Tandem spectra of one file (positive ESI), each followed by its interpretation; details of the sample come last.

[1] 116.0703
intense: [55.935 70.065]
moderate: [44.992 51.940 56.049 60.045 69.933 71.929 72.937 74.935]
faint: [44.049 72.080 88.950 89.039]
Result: Likely Proline, O=C(O)C1CCCN1 (C5H9NO2, [M+H]+). Some main peaks are unassigned, so the spectrum may be mixed.

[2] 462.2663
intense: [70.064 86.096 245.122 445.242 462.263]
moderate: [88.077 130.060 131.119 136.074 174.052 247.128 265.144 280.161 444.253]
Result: Losses from the precursor: NH3 to 445.242, H2O to 444.253. Fragments with one fitting formula: 131.119 C6H15N2O+, 86.096 C5H12N+, 70.064 C4H8N+. Often a marker: 86.096 (leucine or isoleucine immonium), 70.064 (proline immonium); isomers are possible. Formula candidates: C18H36N7O7+ (score 0.18, explains 91%). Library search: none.

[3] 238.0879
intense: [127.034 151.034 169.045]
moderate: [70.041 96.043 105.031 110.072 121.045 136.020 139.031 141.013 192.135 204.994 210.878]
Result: Formula: undetermined. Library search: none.

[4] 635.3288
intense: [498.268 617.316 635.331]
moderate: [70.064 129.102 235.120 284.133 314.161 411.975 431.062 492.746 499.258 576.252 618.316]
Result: Losses from the precursor: H2O to 617.316, C3H9N to 576.252. Fragments with one fitting formula: 70.064 C4H8N+. Often a marker: 70.064 (proline immonium); isomers are possible. Formula candidates: C37H45F2N2O5+ (score 0.47, explains 74%). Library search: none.

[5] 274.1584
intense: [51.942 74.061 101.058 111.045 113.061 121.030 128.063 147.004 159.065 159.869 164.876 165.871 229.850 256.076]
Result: Fragments with one fitting formula: 74.061 C3H8NO+. Formula: undetermined. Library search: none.

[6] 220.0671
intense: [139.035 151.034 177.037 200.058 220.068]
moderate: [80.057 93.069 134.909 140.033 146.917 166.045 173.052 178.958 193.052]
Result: Ion formula probably C11H8F2N3+. This spectrum alone may not be enough to confirm it. Estimated probability 0.57.
Assigned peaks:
  139.035: C8H5F2+ loss of C3H3N3
  151.034: C9H5F2+ loss of C2H3N3
  166.045: C9H6F2N+ loss of C2H2N2
  173.052: C10H6FN2+ loss of CH2FN
  220.068: precursor

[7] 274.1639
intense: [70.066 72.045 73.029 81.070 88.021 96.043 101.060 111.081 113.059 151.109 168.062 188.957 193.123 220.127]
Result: Ion formula probably C13H24NO5+. Estimated probability 0.81.
Assigned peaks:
  73.029: C3H5O2+
  81.070: C6H9+
  101.060: C5H9O2+
  111.081: C7H11O+
  113.059: C6H9O2+
  193.123: C12H17O2+ loss of CH7NO3

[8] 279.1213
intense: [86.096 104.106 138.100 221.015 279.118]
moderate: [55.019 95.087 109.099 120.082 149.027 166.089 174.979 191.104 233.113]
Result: Fragments with one fitting formula: 120.082 C8H10N+, 104.106 C5H14NO+, 86.096 C5H12N+, 55.019 C3H3O+. Often a marker: 104.106 (choline), 86.096 (leucine or isoleucine immonium); isomers are possible. Formula: undetermined. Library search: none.

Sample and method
Sample origin: Homo sapiens
Mass spectrometer: 6545 Q-TOF LC/MS
Study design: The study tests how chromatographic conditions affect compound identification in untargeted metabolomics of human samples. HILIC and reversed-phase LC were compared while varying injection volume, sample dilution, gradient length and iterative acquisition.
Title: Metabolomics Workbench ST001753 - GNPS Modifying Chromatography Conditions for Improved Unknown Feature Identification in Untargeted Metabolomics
